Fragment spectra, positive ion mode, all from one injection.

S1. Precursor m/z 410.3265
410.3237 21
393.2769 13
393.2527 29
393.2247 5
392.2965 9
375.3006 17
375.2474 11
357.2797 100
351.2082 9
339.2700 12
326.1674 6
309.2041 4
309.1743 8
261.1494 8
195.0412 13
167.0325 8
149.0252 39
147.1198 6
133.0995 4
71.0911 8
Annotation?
The ion is C24H44NO4+. RT = 44 s

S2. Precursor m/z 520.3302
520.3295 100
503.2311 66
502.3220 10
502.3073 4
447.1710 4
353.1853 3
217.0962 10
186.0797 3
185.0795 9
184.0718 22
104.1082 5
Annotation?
Losses from the precursor: H2O to 502.3220. Fragments with one fitting formula: 104.1082 C5H14NO+. RT = 65 s

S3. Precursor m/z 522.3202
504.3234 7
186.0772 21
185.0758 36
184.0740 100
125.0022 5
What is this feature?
Ion C25H49NO8P+, likely [M+H]+ of C25H48NO8P; structure open. RT = 75 s.
Assigned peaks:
184.0740 C5H15NO4P+

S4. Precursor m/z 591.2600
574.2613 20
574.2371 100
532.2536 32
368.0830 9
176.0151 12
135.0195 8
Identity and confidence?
Ranked ion formulas (unconfirmed): C30H40N4NaO5S+, score 0.24; C32H39ClF3N2O3+, score 0.24; C31H39F3N2O4P+, score 0.15. Losses from the precursor: NH3 to 574.2371. RT = 77 s

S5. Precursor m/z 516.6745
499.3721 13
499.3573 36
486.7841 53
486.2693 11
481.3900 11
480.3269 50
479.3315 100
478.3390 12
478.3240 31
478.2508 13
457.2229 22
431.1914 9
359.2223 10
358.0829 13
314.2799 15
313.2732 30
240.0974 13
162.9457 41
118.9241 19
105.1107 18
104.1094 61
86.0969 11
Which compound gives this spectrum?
Fragments with one fitting formula: 86.0969 C5H12N+. RT = 101 s

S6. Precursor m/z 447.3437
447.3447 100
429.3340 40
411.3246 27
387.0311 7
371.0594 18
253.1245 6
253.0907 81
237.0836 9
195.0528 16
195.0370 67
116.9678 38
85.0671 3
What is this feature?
Ion formula probably C28H47O4+. This scan alone may not settle the call. RT = 103 s

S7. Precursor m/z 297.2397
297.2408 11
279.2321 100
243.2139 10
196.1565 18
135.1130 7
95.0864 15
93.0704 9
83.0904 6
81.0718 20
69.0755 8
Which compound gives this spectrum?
Fragments with one fitting formula: 95.0864 C7H11+, 93.0704 C7H9+. RT = 153 s

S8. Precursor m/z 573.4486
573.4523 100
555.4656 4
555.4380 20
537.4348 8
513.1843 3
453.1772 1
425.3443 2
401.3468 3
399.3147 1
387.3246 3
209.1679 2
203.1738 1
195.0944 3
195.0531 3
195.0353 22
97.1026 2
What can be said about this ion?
Ion formula probably C36H61O5+. This scan alone may not settle the call. RT = 157 s

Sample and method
Source given for the study: Homo sapiens/Rattus norvegicus
Study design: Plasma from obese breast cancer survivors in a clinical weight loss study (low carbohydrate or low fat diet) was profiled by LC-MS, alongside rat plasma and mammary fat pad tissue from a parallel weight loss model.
Run details: method: QTOF positive mode
Study: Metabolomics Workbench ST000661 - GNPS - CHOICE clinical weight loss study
